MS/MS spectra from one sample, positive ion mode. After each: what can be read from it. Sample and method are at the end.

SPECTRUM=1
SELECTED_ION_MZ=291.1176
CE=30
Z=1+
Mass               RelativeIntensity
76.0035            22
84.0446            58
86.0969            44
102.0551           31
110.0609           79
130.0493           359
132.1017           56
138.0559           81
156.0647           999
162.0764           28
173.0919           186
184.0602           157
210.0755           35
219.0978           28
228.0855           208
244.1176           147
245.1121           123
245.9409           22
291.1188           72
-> Likely formula C11H18N2O7 ([M+H]+, ion C11H19N2O7+). Eluted at 2.5 min.

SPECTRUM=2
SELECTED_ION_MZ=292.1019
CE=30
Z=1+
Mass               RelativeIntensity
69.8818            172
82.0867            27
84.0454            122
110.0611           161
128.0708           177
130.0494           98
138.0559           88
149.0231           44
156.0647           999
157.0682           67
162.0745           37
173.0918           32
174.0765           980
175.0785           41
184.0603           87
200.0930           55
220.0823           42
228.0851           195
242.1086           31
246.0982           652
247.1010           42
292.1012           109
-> Losses from the precursor: CH2O2 to 246.0982. Likely formula C11H17NO8 ([M+H]+, ion C11H18NO8+). Likely class: Carboxylic acids and derivatives. Estimated probability 0.98. Eluted at 2.6 min.

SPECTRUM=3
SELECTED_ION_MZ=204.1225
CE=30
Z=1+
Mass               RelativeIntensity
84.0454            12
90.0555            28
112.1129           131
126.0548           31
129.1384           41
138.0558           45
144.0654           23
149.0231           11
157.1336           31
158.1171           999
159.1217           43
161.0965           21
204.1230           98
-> Losses from the precursor: CH2O2 to 158.1171. Ion formula probably C9H18NO4+. This spectrum alone may not be enough to confirm it. Estimated probability 0.84. Eluted at 2.7 min.

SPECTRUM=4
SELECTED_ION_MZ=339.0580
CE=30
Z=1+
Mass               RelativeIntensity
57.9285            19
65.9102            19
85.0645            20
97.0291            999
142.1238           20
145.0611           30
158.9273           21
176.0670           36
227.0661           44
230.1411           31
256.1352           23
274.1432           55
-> Ion formula probably C10H16N2O9P+. Estimated probability 0.55. Eluted at 2.7 min.
Possible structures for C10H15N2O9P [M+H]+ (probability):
  Cc1cn(C2OC(COP(=O)(O)O)C(O)C2O)c(=O)nc1O: 0.12
  Cc1cc(=O)[nH]c(=O)n1C1OC(COP(=O)(O)O)C(O)C1O: 0.06
  something else: 0.82

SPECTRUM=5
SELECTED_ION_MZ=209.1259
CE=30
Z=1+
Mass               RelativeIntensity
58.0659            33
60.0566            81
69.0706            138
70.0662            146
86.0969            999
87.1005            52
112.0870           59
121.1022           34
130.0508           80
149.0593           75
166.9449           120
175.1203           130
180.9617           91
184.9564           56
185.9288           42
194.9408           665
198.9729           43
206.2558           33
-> Low-mass fragments fit 86.0969 C5H12N+, 69.0706 C5H9+. Commonly read as 86.0969 (leucine or isoleucine immonium), though other structures fit. Eluted at 2.8 min.

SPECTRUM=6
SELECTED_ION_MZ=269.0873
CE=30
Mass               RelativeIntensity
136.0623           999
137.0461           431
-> Losses from the precursor: C5H8O4 to 137.0461. Composition C10H13N4O5+; not identified further. This scan alone may not settle the call. Eluted at 2.9 min.

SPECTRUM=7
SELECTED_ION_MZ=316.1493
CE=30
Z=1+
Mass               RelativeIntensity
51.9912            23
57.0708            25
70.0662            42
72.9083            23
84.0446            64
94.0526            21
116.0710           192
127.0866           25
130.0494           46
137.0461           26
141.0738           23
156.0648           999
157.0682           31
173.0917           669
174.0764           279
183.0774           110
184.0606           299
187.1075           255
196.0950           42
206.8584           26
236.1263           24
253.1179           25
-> Losses from the precursor: C5H7NO3 to 187.1075. Likely formula C13H21N3O6 ([M+H]+, ion C13H22N3O6+). Likely class: Carboxylic acids and derivatives. Estimated probability 0.99. Eluted at 3.1 min.
Possible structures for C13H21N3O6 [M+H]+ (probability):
  CC(NC(CCC(N)=O)C(=O)O)C(=O)N1CCCC1C(=O)O (in silico): 0.13
  something else: 0.87

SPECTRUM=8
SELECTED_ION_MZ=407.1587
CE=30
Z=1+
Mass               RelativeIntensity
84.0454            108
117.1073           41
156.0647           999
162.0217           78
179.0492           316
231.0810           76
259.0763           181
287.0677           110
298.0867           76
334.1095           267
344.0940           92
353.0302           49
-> Tentative formulas, best first: C15H27N4O7S+ (77% of fragment height). Eluted at 3.1 min.

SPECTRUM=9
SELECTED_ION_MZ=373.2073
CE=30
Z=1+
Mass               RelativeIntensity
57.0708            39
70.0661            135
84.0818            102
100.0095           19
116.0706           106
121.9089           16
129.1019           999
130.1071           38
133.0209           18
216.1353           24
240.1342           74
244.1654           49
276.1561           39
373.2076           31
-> Likely formula C16H28N4O6 ([M+H]+, ion C16H29N4O6+). Likely class: Carboxylic acids and derivatives. Estimated probability 0.98. Eluted at 3.2 min.
Possible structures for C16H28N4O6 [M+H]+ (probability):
  Glu-Lys-Pro, NCCCCC(NC(=O)C(N)CCC(=O)O)C(=O)N1CCCC1C(=O)O: 0.09
  CC(=O)NC(CO)C(=O)NC(CCCCN)C(=O)N1CCCC1C(=O)O: 0.05
  something else: 0.86

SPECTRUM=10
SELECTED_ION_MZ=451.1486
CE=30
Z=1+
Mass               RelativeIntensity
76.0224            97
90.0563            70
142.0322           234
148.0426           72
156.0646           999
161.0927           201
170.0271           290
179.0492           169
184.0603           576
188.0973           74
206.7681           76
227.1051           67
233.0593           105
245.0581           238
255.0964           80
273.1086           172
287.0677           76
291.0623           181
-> Ion formula probably C16H27N4O9S+. Estimated probability 0.71. Eluted at 3.2 min.

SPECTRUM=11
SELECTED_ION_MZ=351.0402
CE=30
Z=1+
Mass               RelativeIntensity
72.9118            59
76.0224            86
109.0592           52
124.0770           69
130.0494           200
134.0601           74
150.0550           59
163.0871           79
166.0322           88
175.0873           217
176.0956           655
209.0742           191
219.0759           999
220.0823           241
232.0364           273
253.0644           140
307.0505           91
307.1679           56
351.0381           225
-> Losses from the precursor: H3PO4 to 253.0644. Ion formula probably C11H16N2O7PS+. Eluted at 3.6 min.

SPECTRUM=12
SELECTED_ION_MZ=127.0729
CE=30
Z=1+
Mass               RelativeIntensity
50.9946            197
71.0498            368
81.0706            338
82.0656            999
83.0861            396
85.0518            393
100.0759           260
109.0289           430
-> Low-mass fragments fit 82.0656 C5H8N+, 71.0498 C4H7O+. Eluted at 3.6 min.

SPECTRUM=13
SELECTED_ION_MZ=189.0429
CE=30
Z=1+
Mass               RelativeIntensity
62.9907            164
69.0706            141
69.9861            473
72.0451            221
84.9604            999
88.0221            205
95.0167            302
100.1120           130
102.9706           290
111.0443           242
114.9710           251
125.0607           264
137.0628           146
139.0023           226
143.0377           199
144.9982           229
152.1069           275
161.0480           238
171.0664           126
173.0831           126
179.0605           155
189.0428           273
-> Losses from the precursor: CO to 161.0480, CH2O2 to 143.0377. Low-mass fragments fit 111.0443 C6H7O2+, 72.0451 C3H6NO+, 69.0706 C5H9+. Eluted at 3.6 min.

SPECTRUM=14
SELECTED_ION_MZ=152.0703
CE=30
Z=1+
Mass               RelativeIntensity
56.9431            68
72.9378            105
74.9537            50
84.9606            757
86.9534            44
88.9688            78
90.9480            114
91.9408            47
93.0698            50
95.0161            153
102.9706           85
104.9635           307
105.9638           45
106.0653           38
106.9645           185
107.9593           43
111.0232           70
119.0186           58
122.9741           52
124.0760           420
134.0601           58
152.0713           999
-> Losses from the precursor: CO to 124.0760. Likely formula C8H9NO2 ([M+H]+, ion C8H10NO2+). Much of the strong signal is not assigned to this ion. Eluted at 3.7 min.

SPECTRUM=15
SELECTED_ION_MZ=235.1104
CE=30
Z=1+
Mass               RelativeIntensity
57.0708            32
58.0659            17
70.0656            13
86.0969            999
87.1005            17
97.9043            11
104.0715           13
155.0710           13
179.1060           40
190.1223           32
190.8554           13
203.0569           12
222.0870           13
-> Low-mass fragments fit 86.0969 C5H12N+. Commonly read as 86.0969 (leucine or isoleucine immonium), though other structures fit. Eluted at 3.8 min.

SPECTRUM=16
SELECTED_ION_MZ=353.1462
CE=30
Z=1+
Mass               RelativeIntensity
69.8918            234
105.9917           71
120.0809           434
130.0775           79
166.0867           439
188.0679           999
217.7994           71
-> Ion formula probably C18H22N2NaO4+. Estimated probability 0.81. Eluted at 3.9 min.

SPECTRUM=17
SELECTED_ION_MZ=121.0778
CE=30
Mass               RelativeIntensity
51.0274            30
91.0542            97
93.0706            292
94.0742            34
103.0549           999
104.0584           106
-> Low-mass fragments fit 93.0706 C7H9+, 91.0542 C7H7+. Eluted at 3.9 min.

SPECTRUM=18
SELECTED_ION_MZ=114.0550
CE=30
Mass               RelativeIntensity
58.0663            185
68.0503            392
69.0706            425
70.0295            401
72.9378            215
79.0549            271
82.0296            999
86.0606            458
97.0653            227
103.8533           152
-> Losses from the precursor: CO to 86.0606, CH4O to 82.0296, CH2O2 to 68.0503. Ion formula probably C5H8NO2+. Estimated probability 0.64. Eluted at 4.0 min.

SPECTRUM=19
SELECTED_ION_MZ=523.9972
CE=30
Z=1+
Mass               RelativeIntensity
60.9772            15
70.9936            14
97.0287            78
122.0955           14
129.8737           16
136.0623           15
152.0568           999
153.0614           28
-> Likely Guanosine triphosphate, Nc1nc2c(ncn2C2OC(COP(=O)(O)OP(=O)(O)OP(=O)(O)O)C(O)C2O)c(=O)[nH]1 or a close isomer (C10H16N5O14P3, [M+H]+). Likely class: Purine nucleotides. Estimated probability 0.70. Eluted at 4.2 min.
Possible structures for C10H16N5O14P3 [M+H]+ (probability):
  Guanosine triphosphate, Nc1nc2c(ncn2C2OC(COP(=O)(O)OP(=O)(O)OP(=O)(O)O)C(O)C2O)c(=O)[nH]1: 0.34
  8-hydroxy-ATP, Nc1ncnc2c1nc(O)n2C1OC(COP(=O)(O)OP(=O)(O)OP(=O)(O)O)C(O)C1O: 0.07
  Nc1ncnc2c1N1OC1N2C1OC(COP(=O)(O)OP(=O)(O)OP(=O)(O)O)C(O)C1O: 0.06
  N=c1nc(O)c2ncn(C3OC(COP(=O)(O)OP(=O)(O)O)C(OP(=O)(O)O)C3O)c2[nH]1: 0.04
  something else: 0.49

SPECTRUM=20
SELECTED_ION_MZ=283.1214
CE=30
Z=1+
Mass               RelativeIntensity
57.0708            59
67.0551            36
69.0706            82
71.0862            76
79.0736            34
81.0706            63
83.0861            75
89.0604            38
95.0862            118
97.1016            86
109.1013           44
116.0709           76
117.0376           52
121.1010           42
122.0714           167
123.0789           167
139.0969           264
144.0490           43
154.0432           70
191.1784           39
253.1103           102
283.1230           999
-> Likely formula C11H15N5O4 ([M+H]+, ion C11H16N5O4+). What was isolated is the M+1 isotope of that ion. Estimated probability 0.74. Eluted at 4.3 min.

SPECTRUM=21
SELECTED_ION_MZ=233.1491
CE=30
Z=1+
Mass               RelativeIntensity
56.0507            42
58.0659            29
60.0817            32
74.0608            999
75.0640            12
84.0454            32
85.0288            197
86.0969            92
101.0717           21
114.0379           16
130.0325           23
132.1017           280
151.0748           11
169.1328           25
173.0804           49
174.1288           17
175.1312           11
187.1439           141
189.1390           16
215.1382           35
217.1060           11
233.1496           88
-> Losses from the precursor: CH2O2 to 187.1439. Likely formula C10H20N2O4 ([M+H]+, ion C10H21N2O4+). Likely class: Carboxylic acids and derivatives. Estimated probability 0.97. Eluted at 4.4 min.
Possible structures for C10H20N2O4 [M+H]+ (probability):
  Threonylleucine, CC(C)CC(NC(=O)C(N)C(C)O)C(=O)O: 0.30
  Thr-Ile, CCC(C)C(NC(=O)C(N)C(C)O)C(=O)O: 0.10
  something else: 0.60

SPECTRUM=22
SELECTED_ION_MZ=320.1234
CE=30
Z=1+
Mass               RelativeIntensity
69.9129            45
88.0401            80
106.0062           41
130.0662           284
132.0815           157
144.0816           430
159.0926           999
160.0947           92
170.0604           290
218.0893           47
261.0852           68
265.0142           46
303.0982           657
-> Losses from the precursor: NH3 to 303.0982. Likely Tryptophyl-Aspartate, NC(Cc1c[nH]c2ccccc12)C(=O)NC(CC(=O)O)C(=O)O or a close isomer (C15H17N3O5, [M+H]+). Likely class: Carboxylic acids and derivatives. Estimated probability 0.71. Eluted at 4.5 min.
Possible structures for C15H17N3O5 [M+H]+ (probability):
  Tryptophyl-Aspartate, NC(Cc1c[nH]c2ccccc12)C(=O)NC(CC(=O)O)C(=O)O: 0.71
  something else: 0.29

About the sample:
Species: Homo sapiens
Instrument: Agilent 6545 QTOF
Run details: genotype: control (empty vector); extract: 80% methanol; material: breast cancer cells; strain: MDA-MB-231; chromatography: Reversed phase; Agilent InfityLab Poroshell 120 SB-C18 (100 x 2.1mm, 2.7um)
Project: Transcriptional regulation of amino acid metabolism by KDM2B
